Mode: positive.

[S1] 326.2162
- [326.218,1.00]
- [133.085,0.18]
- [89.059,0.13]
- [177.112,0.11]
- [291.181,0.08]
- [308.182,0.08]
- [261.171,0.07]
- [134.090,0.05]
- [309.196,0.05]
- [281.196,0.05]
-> Neutral losses: CH3NO to 281.196. Small ions: 89.059 C4H9O2+. Commonly read as 89.059 (polyethylene glycol unit), though other structures fit. Candidate ion formulas, none certain: C14H32NO7+ (67% of fragment height). Observed at 4.5 min.

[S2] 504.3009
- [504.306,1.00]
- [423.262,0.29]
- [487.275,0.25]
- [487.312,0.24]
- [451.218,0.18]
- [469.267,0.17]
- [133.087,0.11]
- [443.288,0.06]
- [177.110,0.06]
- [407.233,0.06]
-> Neutral losses: NH3 to 487.275. Small ions: 133.087 C6H13O3+. Commonly read as 133.087 (polyethylene glycol unit), though other structures fit. Observed at 4.5 min.

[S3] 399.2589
- [399.258,1.00] "C18H39O9+ precursor"
- [133.088,0.17]
- [371.227,0.15] "C16H35O9+"
- [177.112,0.09] "C8H17O4+"
- [283.176,0.08] "C12H27O7+"
- [89.060,0.07] "C4H9O2+"
- [381.250,0.04] "C18H37O8+"
- [239.156,0.04]
- [255.194,0.04] "C15H27O3+"
- [129.054,0.03] "C6H9O3+"
-> C18H39O9+; most likely C18H38O9 as [M+H]+. No structure assigned. Estimated probability 0.93. Observed at 4.5 min.
Ranked candidates for C18H38O9 [M+H]+: OCCOCCOCCOCCCCOCCOCCOCCOCCO 0.21 | OCCOCCOCCOCCCOCCCOCCOCCOCCO 0.17 | 3,6,9,12,15,18,21,24-octaoxahexacosan-1-ol, CCOCCOCCOCCOCCOCCOCCOCCOCCO 0.13 | not listed 0.49

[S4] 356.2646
- [311.207,1.00] "C14H31O7+"
- [339.165,0.11]
- [321.154,0.10]
- [356.262,0.09] "C16H38NO7+ precursor"
- [195.122,0.06] "C8H19O5+"
- [293.196,0.05] "C14H29O6+"
- [127.074,0.05] "C7H11O2+"
- [177.114,0.04]
- [303.143,0.04]
- [321.191,0.04]
-> Ion formula probably C16H38NO7+. This spectrum alone may not be enough to confirm it. Estimated probability 0.51. Observed at 4.3 min.

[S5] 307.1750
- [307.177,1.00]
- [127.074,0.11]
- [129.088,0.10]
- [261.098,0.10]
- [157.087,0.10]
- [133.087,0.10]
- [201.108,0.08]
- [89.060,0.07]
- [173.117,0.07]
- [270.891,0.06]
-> Ion formula probably C14H27O7+. Observed at 4.3 min.

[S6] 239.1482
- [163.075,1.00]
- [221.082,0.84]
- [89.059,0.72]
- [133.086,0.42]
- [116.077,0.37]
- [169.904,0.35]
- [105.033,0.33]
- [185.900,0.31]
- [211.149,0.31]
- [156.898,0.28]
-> Small ions: 89.059 C4H9O2+. Commonly read as 89.059 (polyethylene glycol unit), though other structures fit. Observed at 4.1 min.

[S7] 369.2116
- [351.201,1.00] "C16H31O8+"
- [369.213,0.40] "C16H33O9+ precursor"
- [127.076,0.19] "C7H11O2+"
- [157.086,0.17] "C8H13O3+"
- [201.113,0.13] "C10H17O4+"
- [133.086,0.11] "C6H13O3+"
- [263.150,0.08] "C12H23O6+"
- [245.139,0.06]
- [307.175,0.06] "C14H27O7+"
- [333.189,0.06] "C16H29O7+"
-> Ion formula probably C16H33O9+. This ion alone may not settle the call. Estimated probability 0.79. Observed at 4.5 min.

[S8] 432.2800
- [415.256,1.00] "C18H39O10+"
- [432.281,0.65] "C18H42NO10+ precursor"
- [133.086,0.19] "C6H13O3+ from *CCOCCOCCO"
- [177.113,0.13] "C8H17O4+ from *CCOCCOCCOCCO"
- [89.060,0.07] "C4H9O2+ from *CCOCCO"
- [371.230,0.04]
- [221.140,0.03]
-> Likely Nonaethylene glycol, OCCOCCOCCOCCOCCOCCOCCOCCOCCO (C18H38O10, [M+NH4]+). Class: Organooxygen compounds. Estimated probability 0.86. Observed at 4.1 min.
Ranked candidates for C18H38O10 [M+NH4]+: Nonaethylene glycol, OCCOCCOCCOCCOCCOCCOCCOCCOCCO 0.86 | not listed 0.14

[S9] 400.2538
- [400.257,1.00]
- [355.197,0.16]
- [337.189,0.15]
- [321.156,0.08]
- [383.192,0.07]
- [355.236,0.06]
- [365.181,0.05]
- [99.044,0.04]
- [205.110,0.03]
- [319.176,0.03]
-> Neutral losses: C2H7N to 355.197. Observed at 4.1 min.

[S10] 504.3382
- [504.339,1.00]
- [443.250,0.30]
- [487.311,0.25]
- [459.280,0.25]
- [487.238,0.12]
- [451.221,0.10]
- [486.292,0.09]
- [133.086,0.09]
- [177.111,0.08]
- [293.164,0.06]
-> Ion formula probably C22H50NO11+. This spectrum alone may not be enough to confirm it. Observed at 4.3 min.

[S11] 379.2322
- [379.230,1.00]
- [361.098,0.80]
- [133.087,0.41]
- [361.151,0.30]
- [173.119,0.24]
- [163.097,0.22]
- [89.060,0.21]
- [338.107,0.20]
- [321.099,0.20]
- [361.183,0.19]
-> Small ions: 133.087 C6H13O3+, 89.060 C4H9O2+. Commonly read as 133.087 (polyethylene glycol unit), 89.060 (polyethylene glycol unit), though other structures fit. Observed at 4.5 min.

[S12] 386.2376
- [351.202,1.00] "C16H31O8+"
- [369.213,0.76] "C16H33O9+"
- [386.239,0.13] "C16H36NO9+ precursor"
- [157.086,0.13] "C8H13O3+"
- [201.113,0.12] "C10H17O4+"
- [133.085,0.11] "C6H13O3+"
- [127.075,0.10] "C7H11O2+"
- [263.149,0.08]
- [245.138,0.07]
- [333.191,0.05] "C16H29O7+"
-> C16H36NO9+; most likely C16H32O9 as [M+NH4]+. No structure assigned. Estimated probability 0.81. Observed at 4.5 min.

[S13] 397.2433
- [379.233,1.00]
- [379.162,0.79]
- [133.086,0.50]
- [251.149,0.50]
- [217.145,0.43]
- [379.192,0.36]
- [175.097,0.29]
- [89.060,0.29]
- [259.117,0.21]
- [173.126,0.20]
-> Neutral losses: H2O to 379.233. Small ions: 133.086 C6H13O3+, 89.060 C4H9O2+. Commonly read as 133.086 (polyethylene glycol unit), 89.060 (polyethylene glycol unit), though other structures fit. Observed at 4.5 min.

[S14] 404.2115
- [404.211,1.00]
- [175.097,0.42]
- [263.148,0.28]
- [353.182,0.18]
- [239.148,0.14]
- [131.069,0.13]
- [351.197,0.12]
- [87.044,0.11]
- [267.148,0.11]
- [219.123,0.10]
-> Small ions: 87.044 C4H7O2+. Observed at 4.3 min.

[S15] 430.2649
- [369.213,1.00] "C16H33O9+"
- [351.201,0.81] "C16H31O8+"
- [430.266,0.58] "C18H40NO10+ precursor"
- [413.239,0.24] "C18H37O10+"
- [327.205,0.19] "C17H29NO5+•"
- [395.228,0.16] "C18H35O9+"
- [127.075,0.13] "C7H11O2+"
- [412.258,0.12]
- [133.085,0.09] "C6H13O3+"
- [333.193,0.08] "C16H29O7+"
-> Ion formula probably C18H40NO10+. This spectrum alone may not be enough to confirm it. Estimated probability 0.60. Observed at 4.4 min.

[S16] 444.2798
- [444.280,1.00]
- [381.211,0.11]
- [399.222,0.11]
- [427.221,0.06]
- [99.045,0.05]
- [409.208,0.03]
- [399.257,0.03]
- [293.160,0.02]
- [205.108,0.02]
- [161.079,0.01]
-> Neutral losses: CH3NO to 399.257, C2H7N to 399.222. Small ions: 99.045 C5H7O2+. Observed at 4.2 min.

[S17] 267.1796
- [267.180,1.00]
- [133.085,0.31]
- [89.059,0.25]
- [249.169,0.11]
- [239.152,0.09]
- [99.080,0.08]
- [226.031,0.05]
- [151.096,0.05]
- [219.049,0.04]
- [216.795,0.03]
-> C12H27O6+; most likely C12H26O6 as [M+H]+. No structure assigned. Observed at 4.1 min.

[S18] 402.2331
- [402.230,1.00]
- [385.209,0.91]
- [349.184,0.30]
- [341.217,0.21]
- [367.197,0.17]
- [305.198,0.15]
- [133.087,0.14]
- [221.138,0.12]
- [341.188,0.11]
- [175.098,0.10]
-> Neutral losses: H2O + NH3 to 367.197. Observed at 4.1 min.

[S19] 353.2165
- [335.205,1.00] "C16H31O7+"
- [353.214,0.37] "C16H33O8+ precursor"
- [133.086,0.28] "C6H13O3+"
- [335.134,0.25]
- [207.124,0.24]
- [217.142,0.20] "C11H21O4+"
- [131.069,0.14]
- [143.104,0.11]
- [177.114,0.10]
- [175.099,0.10]
-> Ion formula probably C16H33O8+. Estimated probability 0.51. Observed at 4.3 min.
Ranked candidates for C16H32O8 [M+H]+: 1,4,7,10,13,16,19,22-octaoxacyclotetracosane, C1COCCOCCOCCOCCOCCOCCOCCO1 0.44 | not listed 0.56

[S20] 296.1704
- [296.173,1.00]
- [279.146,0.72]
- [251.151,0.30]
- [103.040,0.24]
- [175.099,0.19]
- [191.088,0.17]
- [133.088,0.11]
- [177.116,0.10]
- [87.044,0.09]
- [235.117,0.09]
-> Small ions: 103.040 C4H7O3+, 87.044 C4H7O2+. Observed at 4.3 min.

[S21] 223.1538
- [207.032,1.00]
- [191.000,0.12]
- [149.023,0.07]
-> Reads as siloxane background ion. Estimated probability 0.95. Observed at 4.3 min.

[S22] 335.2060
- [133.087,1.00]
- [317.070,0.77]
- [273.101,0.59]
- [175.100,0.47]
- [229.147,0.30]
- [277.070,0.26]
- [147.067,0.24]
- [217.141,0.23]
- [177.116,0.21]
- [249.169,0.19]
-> Small ions: 133.087 C6H13O3+. Commonly read as 133.087 (polyethylene glycol unit), though other structures fit. Observed at 4.3 min.

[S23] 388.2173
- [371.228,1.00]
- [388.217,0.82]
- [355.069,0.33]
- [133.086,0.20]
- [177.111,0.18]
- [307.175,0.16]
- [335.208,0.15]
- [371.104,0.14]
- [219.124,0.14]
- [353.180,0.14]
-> Ion formula probably C15H34NO10+. This spectrum alone may not be enough to confirm it. Observed at 4.1 min.

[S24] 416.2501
- [399.223,1.00] "C17H35O10+"
- [416.249,0.94] "C17H38NO10+ precursor"
- [99.044,0.25] "C5H7O2+"
- [381.210,0.14] "C17H33O9+"
- [335.206,0.12] "C16H31O7+"
- [249.135,0.11]
- [205.107,0.11] "C9H17O5+"
- [195.123,0.10] "C8H19O5+"
- [161.081,0.10] "C7H13O4+"
- [133.086,0.10] "C6H13O3+"
-> C17H38NO10+; most likely C17H34O10 as [M+NH4]+. No structure assigned. Estimated probability 0.76. Observed at 4.2 min.
Ranked candidates for C17H34O10 [M+NH4]+: O=C(O)CCOCCOCCOCCOCCOCCOCCOCCO 0.49 | not listed 0.51

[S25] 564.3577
- [564.354,1.00] "C24H54NO13+ precursor"
- [547.333,0.32] "C24H51O13+"
- [133.084,0.07]
- [467.286,0.07] "C22H43O10+"
- [503.312,0.06]
- [221.140,0.04] "C13H19NO2+•"
- [485.264,0.03]
- [465.268,0.03] "C22H41O10+"
- [547.258,0.03]
- [89.059,0.02] "C4H9O2+ from *CCOCCO"
-> Likely dodecaethylene glycol, OCCOCCOCCOCCOCCOCCOCCOCCOCCOCCOCCOCCO (C24H50O13, [M+NH4]+). Estimated probability 0.77. Observed at 4.5 min.
Ranked candidates for C24H50O13 [M+NH4]+: dodecaethylene glycol, OCCOCCOCCOCCOCCOCCOCCOCCOCCOCCOCCOCCO 0.77 | not listed 0.23

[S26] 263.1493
- [127.076,1.00] "C7H11O2+"
- [123.044,0.30] "C7H7O2+"
- [263.148,0.26] "C12H23O6+ precursor"
- [245.101,0.25]
- [203.061,0.23]
- [217.057,0.22]
- [71.085,0.21] "C5H11+"
- [57.069,0.17] "C4H9+"
- [85.102,0.15] "C6H13+"
- [185.033,0.14]
-> Ion formula probably C12H23O6+. Estimated probability 0.67. Observed at 4.1 min.

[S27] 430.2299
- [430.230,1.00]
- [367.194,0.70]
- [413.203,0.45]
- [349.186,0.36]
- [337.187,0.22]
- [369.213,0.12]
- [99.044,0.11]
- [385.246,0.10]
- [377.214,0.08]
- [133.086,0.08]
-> Neutral losses: NH3 to 413.203. Observed at 4.3 min.

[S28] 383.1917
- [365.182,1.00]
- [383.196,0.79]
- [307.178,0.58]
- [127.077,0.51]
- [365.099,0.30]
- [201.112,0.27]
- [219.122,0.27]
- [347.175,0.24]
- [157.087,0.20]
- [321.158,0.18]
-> Neutral losses: H2O to 365.182. Observed at 4.5 min.

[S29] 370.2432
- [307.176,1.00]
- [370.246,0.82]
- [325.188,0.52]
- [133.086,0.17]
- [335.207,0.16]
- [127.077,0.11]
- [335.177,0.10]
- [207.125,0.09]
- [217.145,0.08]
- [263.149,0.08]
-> Neutral losses: H2O + NH3 to 335.207. Candidate ion formulas, none certain: C16H36NO8+ (45% of fragment height). Observed at 4.3 min.

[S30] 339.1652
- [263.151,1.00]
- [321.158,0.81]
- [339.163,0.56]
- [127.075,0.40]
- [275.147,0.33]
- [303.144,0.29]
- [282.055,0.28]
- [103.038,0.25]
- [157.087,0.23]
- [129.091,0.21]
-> Neutral losses: 2 H2O to 303.144, CH2O2 + H2O to 275.147. Small ions: 157.087 C8H13O3+, 103.038 C4H7O3+. Candidate ion formulas, none certain: C15H23N4O5+ (85% of fragment height). Observed at 4.4 min.

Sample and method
Sample origin: Escherichia coli
Instrument: TripleTOF 6600
Run details: time: 24 h (stationary phase); strain: W3110
Study: Multi-omics of E coli W3110 microbeMASST submission
